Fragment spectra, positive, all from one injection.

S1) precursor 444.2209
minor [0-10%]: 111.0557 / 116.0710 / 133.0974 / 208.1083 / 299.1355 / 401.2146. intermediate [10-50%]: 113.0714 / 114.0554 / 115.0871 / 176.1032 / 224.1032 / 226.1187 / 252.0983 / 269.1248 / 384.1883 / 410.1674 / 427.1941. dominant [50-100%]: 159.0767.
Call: Ranked ion formulas (unconfirmed): C16H34N3O11+, score 0.09. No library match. tR 51 s.

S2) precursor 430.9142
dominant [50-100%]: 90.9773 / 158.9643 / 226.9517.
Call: Likely salt cluster ion: C6H6O12Na7+. Estimated probability 0.84. tR 35 s.

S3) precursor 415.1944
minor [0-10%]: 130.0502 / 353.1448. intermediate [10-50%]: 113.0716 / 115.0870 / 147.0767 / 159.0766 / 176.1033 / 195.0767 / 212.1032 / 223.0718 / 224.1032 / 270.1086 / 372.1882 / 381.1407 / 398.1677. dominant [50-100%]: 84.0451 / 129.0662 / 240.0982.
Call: C16H27N6O7+; most likely C16H26N6O7 as [M+H]+. No structure assigned. Estimated probability 0.76. tR 50 s.
Peaks: 84.0451 C4H6NO+ | 113.0716 C5H9N2O+ | 115.0870 C5H11N2O+ | 129.0662 C5H9N2O2+ | 130.0502 C5H8NO3+ | 147.0767 C5H11N2O3+ | 159.0766 C6H11N2O3+ | 176.1033 C6H14N3O3+ | 195.0767 C9H11N2O3+ | 212.1032 C9H14N3O3+ | 223.0718 C10H11N2O4+ | 224.1032 C10H14N3O3+ | 240.0982 C10H14N3O4+ | 372.1882 C15H26N5O6+ (HNCO lost) | 398.1677 C16H24N5O7+ (NH3 lost)
Ranked candidates for C16H26N6O7 [M+H]+: NC(=O)CCC(NC(=O)C1CCC(=O)N1)C(=O)NC(CCCNC(N)=O)C(=O)O (in silico) 9% | C=C(NC(=O)C(CCC(N)=O)NC(=O)C(N)CCC(N)=O)C(=O)NC(C)C(=O)O (in silico) 3% | CC=C(NC(=O)C(CCC(N)=O)NC(=O)C(N)CCC(N)=O)C(=O)NCC(=O)O (in silico) 3% | not listed 85%

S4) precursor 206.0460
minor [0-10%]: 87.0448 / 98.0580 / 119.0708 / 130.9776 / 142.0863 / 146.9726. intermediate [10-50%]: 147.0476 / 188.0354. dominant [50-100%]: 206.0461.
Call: C5H13NNaO4S+; most likely C5H13NO4S as [M+Na]+. No structure assigned. Likely class: Organic sulfonic acids and derivatives. Estimated probability 0.73. tR 39 s.
Peaks: 87.0448 C4H7O2+ | 98.0580 C3H9NNaO+ | 119.0708 C5H11O3+ (H2NNaOS lost) | 130.9776 C2H4NaO3S+ (C3H9NO lost) | 146.9726 C2H4NaO4S+ (C3H9N lost) | 188.0354 C5H11NNaO3S+ (H2O lost) | 206.0461 C5H13NNaO4S+ (precursor)
Ranked candidates for C5H13NO4S [M+Na]+: 2-(2-hydroxypropylamino)ethanesulfonic acid, CC(O)CNCCS(=O)(=O)O (in silico) 12% | not listed 88%

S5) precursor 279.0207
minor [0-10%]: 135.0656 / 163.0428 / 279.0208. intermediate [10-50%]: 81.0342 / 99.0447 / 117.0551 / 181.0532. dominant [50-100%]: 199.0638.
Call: Tentative composition C6H15O8S2+. Estimated probability 0.73. tR 46 s.
Peaks: 81.0342 C5H5O+ | 99.0447 C5H7O2+ | 117.0551 C5H9O3+ | 181.0532 C6H13O4S+ (H2O4S lost) | 199.0638 C6H15O5S+ (SO3 lost) | 279.0208 C6H15O8S2+ (precursor)

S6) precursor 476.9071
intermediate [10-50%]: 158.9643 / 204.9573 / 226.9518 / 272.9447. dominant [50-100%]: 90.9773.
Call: Likely inorganic or metal-containing ion. Estimated probability 0.80. tR 34 s.

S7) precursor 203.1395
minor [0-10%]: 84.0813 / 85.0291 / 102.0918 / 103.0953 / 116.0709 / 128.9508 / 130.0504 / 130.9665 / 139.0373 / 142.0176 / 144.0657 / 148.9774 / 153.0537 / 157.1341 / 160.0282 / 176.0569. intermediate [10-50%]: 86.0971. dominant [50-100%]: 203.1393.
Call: C9H19N2O3+; most likely C9H18N2O3 as [M+H]+. No structure assigned. Likely class: Carboxylic acids and derivatives. Estimated probability 0.76. tR 48 s.
Peaks: 84.0813 C5H10N+ | 85.0291 C4H5O2+ | 86.0971 C5H12N+ | 102.0918 C5H12NO+ | 116.0709 C5H10NO2+ (C4H9NO lost) | 130.0504 C5H8NO3+ (C4H11N lost) | 144.0657 C6H10NO3+ (C3H9N lost) | 157.1341 C8H17N2O+ (CH2O2 lost) | 203.1393 C9H19N2O3+ (precursor)
Ranked candidates for C9H18N2O3 [M+H]+: Leu-ala, CC(C)CC(N)C(=O)NC(C)C(=O)O 8% | Ala-Ile, CCC(C)C(NC(=O)C(C)N)C(=O)O 7% | 2-(3-aminopropanoylamino)-3-methylpentanoic acid, CCC(C)C(NC(=O)CCN)C(=O)O 5% | not listed 80%

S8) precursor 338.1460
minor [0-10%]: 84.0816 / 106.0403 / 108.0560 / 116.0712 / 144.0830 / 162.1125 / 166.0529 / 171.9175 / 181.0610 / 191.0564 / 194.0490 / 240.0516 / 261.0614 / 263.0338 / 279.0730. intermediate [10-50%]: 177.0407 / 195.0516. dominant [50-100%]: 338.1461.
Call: Tentative composition C14H20N5O5+. Estimated probability 0.78. tR 51 s.
Peaks: 84.0816 C5H10N+ | 106.0403 C5H4N3+ | 108.0560 C5H6N3+ | 116.0712 C5H10NO2+ | 162.1125 C7H16NO3+ | 177.0407 C7H5N4O2+ | 181.0610 C8H9N2O3+ | 191.0564 C8H7N4O2+ | 195.0516 C7H7N4O3+ | 279.0730 C11H11N4O5+ (C3H9N lost) | 338.1461 C14H20N5O5+ (precursor)
Ranked candidates for C14H19N5O5 [M+H]+: C[N+](C)(C)CC(CC(=O)[O-])OC(=O)c1c[nH]c2[nH]c(=N)nc(O)c12 (in silico) 11% | Cc1cc(=O)n2[nH]c(C(=O)OC(CC(=O)[O-])C[N+](C)(C)C)nc2n1 (in silico) 6% | not listed 83%

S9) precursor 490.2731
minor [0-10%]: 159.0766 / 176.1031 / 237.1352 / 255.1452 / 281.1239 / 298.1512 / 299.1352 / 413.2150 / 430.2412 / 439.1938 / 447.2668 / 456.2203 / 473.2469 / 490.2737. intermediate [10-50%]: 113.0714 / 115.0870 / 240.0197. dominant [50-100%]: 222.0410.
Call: No formula scored well. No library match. tR 38 s.

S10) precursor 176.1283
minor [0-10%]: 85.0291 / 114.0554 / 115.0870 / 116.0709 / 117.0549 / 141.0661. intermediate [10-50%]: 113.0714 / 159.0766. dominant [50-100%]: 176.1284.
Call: Tentative composition C8H18NO3+. tR 40 s.

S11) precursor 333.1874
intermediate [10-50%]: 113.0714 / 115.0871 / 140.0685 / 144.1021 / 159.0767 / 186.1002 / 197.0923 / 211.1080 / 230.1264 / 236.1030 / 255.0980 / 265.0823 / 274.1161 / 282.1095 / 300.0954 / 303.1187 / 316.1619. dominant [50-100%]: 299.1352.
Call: Mass differences fit NH3 to 316.1619. No formula scored well. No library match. tR 37 s.

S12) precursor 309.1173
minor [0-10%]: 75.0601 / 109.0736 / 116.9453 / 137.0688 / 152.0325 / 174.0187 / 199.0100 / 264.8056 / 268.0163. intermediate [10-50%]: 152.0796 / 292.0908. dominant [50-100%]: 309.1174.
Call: Tentative composition C11H18N4NaO5+. Likely class: Carboxylic acids and derivatives. Estimated probability 0.50. tR 50 s.
Peaks: 109.0736 C4H10N2Na+ | 137.0688 C5H10N2NaO+ | 152.0325 C5H7NNaO3+ | 152.0796 C5H11N3NaO+ | 292.0908 C11H15N3NaO5+ (NH3 lost) | 309.1174 C11H18N4NaO5+ (precursor)

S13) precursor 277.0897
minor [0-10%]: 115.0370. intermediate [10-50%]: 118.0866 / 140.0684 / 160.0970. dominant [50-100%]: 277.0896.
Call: Ion formula C9H18NaO8+; adduct and structure open. Another ion of the same compound would help confirm this. Some main peaks are unassigned, so the spectrum may be mixed. tR 38 s.

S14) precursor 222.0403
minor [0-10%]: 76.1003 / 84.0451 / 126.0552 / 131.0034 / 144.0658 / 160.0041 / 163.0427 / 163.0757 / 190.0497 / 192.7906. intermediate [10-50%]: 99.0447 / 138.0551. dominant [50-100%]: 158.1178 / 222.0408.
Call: Tentative composition C5H13NNaO5S+. Another ion of the same compound would help confirm this. tR 42 s.

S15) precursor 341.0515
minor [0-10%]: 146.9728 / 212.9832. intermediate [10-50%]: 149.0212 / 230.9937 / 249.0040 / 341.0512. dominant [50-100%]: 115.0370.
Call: Likely O=S(=O)(O)CC1OC(OCC(O)CO)C(O)C(O)C1O or a close isomer (C9H18O10S, [M+Na]+). Estimated probability 0.71. tR 41 s.
Peaks: 115.0370 C3H8NaO3+ | 341.0512 C9H18NaO10S+ (precursor)
Ranked candidates for C9H18O10S [M+Na]+: O=S(=O)(O)CC1OC(OCC(O)CO)C(O)C(O)C1O 71% | O=S(=O)(O)CC1OC(OC(CO)CO)C(O)C(O)C1O 13% | not listed 16%

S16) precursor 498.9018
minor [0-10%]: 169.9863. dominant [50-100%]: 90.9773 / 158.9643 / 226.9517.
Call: Likely salt cluster ion: C7H3O10F6Na6+. Estimated probability 0.96. tR 35 s.

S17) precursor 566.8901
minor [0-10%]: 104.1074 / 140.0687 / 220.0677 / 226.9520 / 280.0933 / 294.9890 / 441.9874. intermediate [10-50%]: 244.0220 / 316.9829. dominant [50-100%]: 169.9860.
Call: Likely inorganic or metal-containing ion. This scan alone may not settle the call. Estimated probability 0.78. tR 35 s.

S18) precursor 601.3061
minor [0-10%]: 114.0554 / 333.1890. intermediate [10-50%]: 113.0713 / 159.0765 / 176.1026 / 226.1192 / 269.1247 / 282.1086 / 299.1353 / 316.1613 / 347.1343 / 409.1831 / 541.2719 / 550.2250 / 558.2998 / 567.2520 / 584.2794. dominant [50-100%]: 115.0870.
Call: No formula scored well. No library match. tR 55 s.

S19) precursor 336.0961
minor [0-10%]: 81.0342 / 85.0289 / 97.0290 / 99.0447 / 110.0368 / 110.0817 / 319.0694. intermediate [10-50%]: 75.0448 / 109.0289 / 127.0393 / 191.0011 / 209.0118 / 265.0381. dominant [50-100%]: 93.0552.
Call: [M+NH4]+ of C9H18O10S; a weak lead is O=S(=O)(O)CC1OC(OCC(O)CO)C(O)C(O)C1O or something close to it. Likely class: Glycerolipids. Estimated probability 0.68. tR 41 s.
Peaks: 75.0448 C3H7O2+ | 81.0342 C5H5O+ | 85.0289 C4H5O2+ | 93.0552 C3H9O3+ | 99.0447 C5H7O2+ | 109.0289 C6H5O2+ | 127.0393 C6H7O3+ | 191.0011 C6H7O5S+ | 209.0118 C6H9O6S+ | 265.0381 C9H13O7S+ (H9NO3 lost)
Ranked candidates for C9H18O10S [M+NH4]+: O=S(=O)(O)CC1OC(OCC(O)CO)C(O)C(O)C1O 68% | O=S(=O)(O)CC1OC(OC(CO)CO)C(O)C(O)C1O 9% | not listed 23%

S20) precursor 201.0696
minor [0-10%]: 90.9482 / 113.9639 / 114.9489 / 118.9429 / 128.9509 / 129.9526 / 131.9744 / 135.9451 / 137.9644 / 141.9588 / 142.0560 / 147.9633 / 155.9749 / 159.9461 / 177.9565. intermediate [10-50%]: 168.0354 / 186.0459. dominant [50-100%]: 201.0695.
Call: Ion formula C8H13N2O2S+; adduct and structure open. This scan alone may not settle the call. tR 51 s.

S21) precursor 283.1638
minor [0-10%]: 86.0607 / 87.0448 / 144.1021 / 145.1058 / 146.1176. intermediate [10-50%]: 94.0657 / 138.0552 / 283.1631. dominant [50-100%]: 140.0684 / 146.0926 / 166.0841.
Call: Tentative composition C12H24N2NaO4+. This scan alone may not settle the call. Estimated probability 0.79. tR 37 s.
Peaks: 87.0448 C4H7O2+ | 94.0657 C6H8N+ | 138.0552 C7H8NO2+ | 140.0684 C5H11NNaO2+ | 144.1021 C7H14NO2+ | 166.0841 C7H13NNaO2+ | 283.1631 C12H24N2NaO4+ (precursor)

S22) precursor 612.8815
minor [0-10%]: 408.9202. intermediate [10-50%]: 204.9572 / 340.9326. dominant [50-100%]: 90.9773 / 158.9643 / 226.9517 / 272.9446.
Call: Likely inorganic or metal-containing ion. Estimated probability 0.80. tR 34 s.

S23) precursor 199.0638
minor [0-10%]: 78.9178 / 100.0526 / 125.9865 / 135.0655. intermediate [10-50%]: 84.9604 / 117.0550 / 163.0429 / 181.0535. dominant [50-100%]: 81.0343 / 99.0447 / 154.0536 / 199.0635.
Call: Mass differences fit H2O to 181.0535, 2 H2O to 163.0429. No formula scored well. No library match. tR 46 s.

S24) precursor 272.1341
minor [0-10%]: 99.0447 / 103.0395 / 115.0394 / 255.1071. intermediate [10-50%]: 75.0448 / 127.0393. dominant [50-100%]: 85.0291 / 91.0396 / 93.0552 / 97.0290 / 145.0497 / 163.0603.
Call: [M+NH4]+ of C9H18O8; a weak lead is 2-(alpha-galactosyl)glycerol, OCC(CO)OC1OC(CO)C(O)C(O)C1O or something close to it. Likely class: Glycerolipids. Estimated probability 0.60. tR 39 s.
Peaks: 75.0448 C3H7O2+ | 85.0291 C4H5O2+ | 91.0396 C3H7O3+ | 93.0552 C3H9O3+ | 97.0290 C5H5O2+ | 99.0447 C5H7O2+ | 115.0394 C5H7O3+ | 127.0393 C6H7O3+ | 145.0497 C6H9O4+ | 163.0603 C6H11O5+
Ranked candidates for C9H18O8 [M+NH4]+: 2-(alpha-galactosyl)glycerol, OCC(CO)OC1OC(CO)C(O)C(O)C1O 60% | OCC(O)COC1OC(CO)C(O)C(O)C1O 19% | not listed 21%

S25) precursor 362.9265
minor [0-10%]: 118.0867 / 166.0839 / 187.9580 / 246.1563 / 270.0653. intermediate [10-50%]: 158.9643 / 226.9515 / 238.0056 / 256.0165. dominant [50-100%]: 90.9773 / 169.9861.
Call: Likely salt cluster ion: C5H5O10Na6+. This scan alone may not settle the call. Estimated probability 0.92. tR 35 s.

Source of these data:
Organism: Stachytarpheta cayennensis
Instrument: Q Exactive
Preparation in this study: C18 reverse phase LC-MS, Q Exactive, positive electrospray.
Extract: methanol-water (4:1)
Material: plant
Method: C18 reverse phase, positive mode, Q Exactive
Latitude and longitude as deposited: 21.64 N, 158.07 W
Study: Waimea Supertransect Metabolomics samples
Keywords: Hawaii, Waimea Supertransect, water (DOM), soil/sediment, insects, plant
